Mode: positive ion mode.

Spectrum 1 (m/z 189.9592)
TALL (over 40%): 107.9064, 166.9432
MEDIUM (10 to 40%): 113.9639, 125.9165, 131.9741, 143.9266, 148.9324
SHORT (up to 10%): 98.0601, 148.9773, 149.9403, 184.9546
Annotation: Likely inorganic or metal-containing ion. Confidence 0.80. RT = 28 s

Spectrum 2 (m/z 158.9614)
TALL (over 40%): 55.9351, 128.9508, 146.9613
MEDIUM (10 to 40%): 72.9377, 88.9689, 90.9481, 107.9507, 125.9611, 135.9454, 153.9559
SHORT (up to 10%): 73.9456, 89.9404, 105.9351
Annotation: Likely inorganic or metal-containing ion. Confidence 0.80. RT = 25 s

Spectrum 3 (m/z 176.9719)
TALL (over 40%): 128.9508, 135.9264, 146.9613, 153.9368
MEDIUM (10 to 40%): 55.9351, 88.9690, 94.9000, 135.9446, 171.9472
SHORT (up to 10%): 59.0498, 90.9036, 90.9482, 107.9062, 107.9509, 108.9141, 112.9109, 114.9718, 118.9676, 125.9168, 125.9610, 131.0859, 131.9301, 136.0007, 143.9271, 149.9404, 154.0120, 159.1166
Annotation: Likely inorganic or metal-containing ion. Confidence 0.80. RT = 30 s

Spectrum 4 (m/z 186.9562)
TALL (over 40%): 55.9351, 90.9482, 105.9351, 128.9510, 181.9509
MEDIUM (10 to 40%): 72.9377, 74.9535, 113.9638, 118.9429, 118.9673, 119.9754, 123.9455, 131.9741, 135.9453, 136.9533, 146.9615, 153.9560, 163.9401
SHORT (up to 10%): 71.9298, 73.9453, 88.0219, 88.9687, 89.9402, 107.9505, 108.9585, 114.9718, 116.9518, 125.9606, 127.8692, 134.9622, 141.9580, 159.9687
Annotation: Likely inorganic or metal-containing ion. Confidence 0.80. RT = 26 s

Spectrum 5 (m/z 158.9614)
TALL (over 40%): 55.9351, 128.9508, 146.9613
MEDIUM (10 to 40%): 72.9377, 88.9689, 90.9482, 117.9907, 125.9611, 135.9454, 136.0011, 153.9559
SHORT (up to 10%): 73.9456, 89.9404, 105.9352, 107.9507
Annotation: Likely inorganic or metal-containing ion. Confidence 0.80. RT = 30 s

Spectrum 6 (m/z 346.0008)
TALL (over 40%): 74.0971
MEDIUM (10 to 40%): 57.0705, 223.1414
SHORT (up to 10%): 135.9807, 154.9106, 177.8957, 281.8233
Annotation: Likely inorganic or metal-containing ion. A better scan would help confirm this. Confidence 0.78. RT = 26 s

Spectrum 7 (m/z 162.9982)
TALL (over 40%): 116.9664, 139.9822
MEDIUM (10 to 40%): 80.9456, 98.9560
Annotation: Likely inorganic or metal-containing ion. Confidence 0.80. RT = 27 s

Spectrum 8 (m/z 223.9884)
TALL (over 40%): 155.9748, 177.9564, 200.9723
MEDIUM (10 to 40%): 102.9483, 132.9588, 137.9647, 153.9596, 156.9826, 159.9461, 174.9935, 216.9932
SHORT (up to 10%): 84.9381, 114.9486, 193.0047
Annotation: Likely inorganic or metal-containing ion. Confidence 0.80. RT = 26 s

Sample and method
Source given for the study: environmental samples
Instrument: Q Exactive
Preparation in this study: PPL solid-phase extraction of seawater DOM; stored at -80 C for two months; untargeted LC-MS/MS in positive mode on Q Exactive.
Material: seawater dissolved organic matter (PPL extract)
Method: LC-MS/MS positive mode, Q Exactive
Setting: shipboard incubation experiment
Depth: 5m
Time: start (T0)
Title: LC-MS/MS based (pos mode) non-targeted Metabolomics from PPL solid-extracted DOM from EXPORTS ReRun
Keywords: dom, EXPORTS, Marine Metabolomics
Accession: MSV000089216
